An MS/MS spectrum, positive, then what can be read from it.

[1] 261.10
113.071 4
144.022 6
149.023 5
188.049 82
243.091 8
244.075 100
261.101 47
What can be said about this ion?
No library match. No confident formula. RT 3.2 min.

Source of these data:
Instrument: Q Exactive
Preparation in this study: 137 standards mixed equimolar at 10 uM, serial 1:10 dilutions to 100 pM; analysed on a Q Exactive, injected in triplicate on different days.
Run type: standard
Method: Q Exactive
Dose: 10 uM
Material: mixture of 137 standard compounds
Data set: 137 Standarts QE No Background
Repository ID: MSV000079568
